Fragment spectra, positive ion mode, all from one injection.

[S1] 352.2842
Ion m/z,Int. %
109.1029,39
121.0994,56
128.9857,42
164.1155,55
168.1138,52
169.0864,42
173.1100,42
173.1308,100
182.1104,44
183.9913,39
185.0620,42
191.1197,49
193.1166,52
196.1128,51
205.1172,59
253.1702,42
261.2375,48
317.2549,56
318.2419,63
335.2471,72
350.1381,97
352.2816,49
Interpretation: Tentative composition C21H38NO3+. Some main peaks are unassigned, so the spectrum may be mixed. tR 9.7 min.

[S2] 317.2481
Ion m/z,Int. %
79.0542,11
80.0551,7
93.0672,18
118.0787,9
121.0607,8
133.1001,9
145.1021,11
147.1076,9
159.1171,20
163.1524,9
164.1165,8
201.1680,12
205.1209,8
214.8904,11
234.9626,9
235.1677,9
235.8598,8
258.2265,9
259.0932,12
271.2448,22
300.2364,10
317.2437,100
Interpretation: Losses from the precursor: CH2O2 to 271.2448. By mass alone: 159.1171 C12H15+, 145.1021 C11H13+, 79.0542 C6H7+. Formula: undetermined. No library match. tR 9.7 min.

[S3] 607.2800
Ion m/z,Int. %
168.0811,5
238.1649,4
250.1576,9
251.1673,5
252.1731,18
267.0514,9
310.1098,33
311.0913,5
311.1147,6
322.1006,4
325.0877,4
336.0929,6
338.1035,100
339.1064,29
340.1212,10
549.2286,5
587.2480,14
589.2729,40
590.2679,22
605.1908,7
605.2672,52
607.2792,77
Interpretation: Tentative composition C37H39N2O6+. tR 9.8 min.
Fragment ions: 607.2792: C37H39N2O6+ precursor; 589.2729: C37H37N2O5+; 549.2286: C35H33O6+; 338.1035: C19H16NO5+; 311.0913: C18H15O5+; 310.1098: C18H16NO4+; 252.1731: C18H22N+; 250.1576: C18H20N+; 168.0811: C12H10N+

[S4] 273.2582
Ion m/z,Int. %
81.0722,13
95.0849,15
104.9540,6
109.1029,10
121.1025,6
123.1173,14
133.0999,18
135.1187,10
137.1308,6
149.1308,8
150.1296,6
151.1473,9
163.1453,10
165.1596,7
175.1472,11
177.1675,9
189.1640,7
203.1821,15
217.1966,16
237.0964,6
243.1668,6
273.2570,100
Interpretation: Composition C20H33+; not identified further. tR 9.8 min.

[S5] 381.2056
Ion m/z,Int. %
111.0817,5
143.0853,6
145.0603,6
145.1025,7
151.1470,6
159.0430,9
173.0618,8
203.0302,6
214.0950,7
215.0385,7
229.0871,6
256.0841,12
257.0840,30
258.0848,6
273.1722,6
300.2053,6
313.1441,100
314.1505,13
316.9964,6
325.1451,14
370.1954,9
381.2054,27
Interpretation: C24H29O4+; most likely C24H28O4 as [M+H]+. No structure assigned. This scan alone may not settle the call. tR 9.9 min.
Fragment ions: 381.2054: C24H29O4+ precursor; 325.1451: C20H21O4+; 313.1441: C19H21O4+; 229.0871: C14H13O3+; 159.0430: C10H7O2+; 151.1470: C11H19+; 145.1025: C11H13+; 143.0853: C11H11+; 111.0817: C7H11O+

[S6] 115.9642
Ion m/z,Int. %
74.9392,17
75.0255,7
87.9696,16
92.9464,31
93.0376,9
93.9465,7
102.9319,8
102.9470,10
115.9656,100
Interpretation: Probably not a sample metabolite as such: nickel adduct ion, NiC2H4NO+. tR 9.9 min.

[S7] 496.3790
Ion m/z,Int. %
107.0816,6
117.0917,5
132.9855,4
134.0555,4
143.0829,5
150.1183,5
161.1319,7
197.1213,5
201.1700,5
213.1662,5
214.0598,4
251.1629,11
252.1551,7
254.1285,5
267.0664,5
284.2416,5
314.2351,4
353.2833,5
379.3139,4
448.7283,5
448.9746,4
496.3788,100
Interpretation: Tentative composition C32H50NO3+. Another ion of the same compound would help confirm this. tR 10.0 min.

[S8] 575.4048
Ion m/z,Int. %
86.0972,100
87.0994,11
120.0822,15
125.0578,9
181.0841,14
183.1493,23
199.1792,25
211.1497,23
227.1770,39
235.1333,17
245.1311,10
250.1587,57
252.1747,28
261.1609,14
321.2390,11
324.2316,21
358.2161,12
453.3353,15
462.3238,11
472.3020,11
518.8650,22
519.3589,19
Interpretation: By mass alone: 86.0972 C5H12N+. Often a marker: 86.0972 (leucine or isoleucine immonium); isomers are possible. Candidate ion formulas, none certain: C33H55N2O6+ (87% of fragment height). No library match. tR 10.0 min.

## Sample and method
Sample origin: Citrus sinensis
MS platform: maXis 4G
Preparation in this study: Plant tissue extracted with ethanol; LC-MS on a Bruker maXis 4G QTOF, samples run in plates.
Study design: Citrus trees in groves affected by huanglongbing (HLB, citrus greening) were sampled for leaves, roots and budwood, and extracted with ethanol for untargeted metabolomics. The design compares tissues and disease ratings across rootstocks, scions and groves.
Strain: Valencia
Health: Unclassified
Hlb disease rating: 2
Material: Roots
Genotype: rootstock: Swingle
Study: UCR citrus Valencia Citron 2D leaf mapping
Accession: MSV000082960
